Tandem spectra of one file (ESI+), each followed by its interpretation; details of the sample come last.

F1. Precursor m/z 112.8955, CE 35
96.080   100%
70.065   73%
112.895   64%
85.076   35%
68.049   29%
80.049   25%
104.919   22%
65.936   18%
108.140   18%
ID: Unknown. RT 484 s.

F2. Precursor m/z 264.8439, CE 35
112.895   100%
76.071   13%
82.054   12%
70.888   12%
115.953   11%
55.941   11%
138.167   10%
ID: Reads as inorganic or metal-containing ion. RT 485 s.

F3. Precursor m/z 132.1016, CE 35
86.096   100% [C5H12N+ loss of CH2O2]
132.101   2% [C6H14NO2+ (precursor)]
ID: Likely formula C6H13NO2 ([M+H]+, ion C6H14NO2+). A better scan would help confirm this. RT 486 s.
Possible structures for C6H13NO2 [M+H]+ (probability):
Isoleucine, CCC(C)C(N)C(=O)O: 0.48
Leucine, CC(C)CC(N)C(=O)O: 0.08
Norleucine, CCCCC(N)C(=O)O: 0.03
something else: 0.41

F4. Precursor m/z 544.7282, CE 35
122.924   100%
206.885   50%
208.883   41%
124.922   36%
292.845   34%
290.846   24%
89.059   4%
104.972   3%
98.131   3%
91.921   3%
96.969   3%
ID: Reads as inorganic or metal-containing ion. RT 486 s.

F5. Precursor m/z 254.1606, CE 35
195.112   100% [C10H15N2O2+ loss of CH5N3]
254.161   59% [C11H20N5O2+ (precursor)]
167.117   20% [C9H15N2O+ loss of C2H5N3O]
125.070   19% [C6H9N2O+ loss of C5H11N3O]
70.065   13% [C4H8N+ loss of C7H12N4O2]
98.060   13% [C5H8NO+ loss of C6H12N4O]
194.128   6% [C10H16N3O+ loss of CH4N2O]
237.134   5% [C11H17N4O2+ loss of NH3]
165.879   2%
107.035   1%
130.042   1%
100.046   1%
101.972   1%
ID: [M+H]+ of C11H19N5O2; a weak lead is Verpacamide A, NC(N)=NCCCC1NC(=O)C2CCCN2C1=O or something close to it. Class: Carboxylic acids and derivatives. RT 486 s.
Possible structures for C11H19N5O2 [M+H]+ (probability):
Verpacamide A, NC(N)=NCCCC1NC(=O)C2CCCN2C1=O: 0.59
something else: 0.41

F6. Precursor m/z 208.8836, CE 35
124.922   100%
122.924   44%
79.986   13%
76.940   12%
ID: Reads as inorganic or metal-containing ion. RT 486 s.

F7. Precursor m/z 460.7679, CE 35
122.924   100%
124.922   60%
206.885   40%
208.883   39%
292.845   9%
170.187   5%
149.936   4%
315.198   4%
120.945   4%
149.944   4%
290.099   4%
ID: Reads as inorganic or metal-containing ion. RT 487 s.

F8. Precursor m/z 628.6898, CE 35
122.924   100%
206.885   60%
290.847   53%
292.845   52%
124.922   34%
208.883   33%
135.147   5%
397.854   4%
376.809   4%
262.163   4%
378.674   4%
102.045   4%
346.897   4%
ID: Reads as inorganic or metal-containing ion. RT 488 s.

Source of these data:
Source: Homo sapiens
Mass spectrometer: Obitrap ID-X Tribrid
Sample: material: tibial bone; method: HILIC, positive ESI, metabolomics; decomposition stage: Fresh; time: 2-10 days (fresh, pre-placement); clinical group: deceased body donor
Dataset: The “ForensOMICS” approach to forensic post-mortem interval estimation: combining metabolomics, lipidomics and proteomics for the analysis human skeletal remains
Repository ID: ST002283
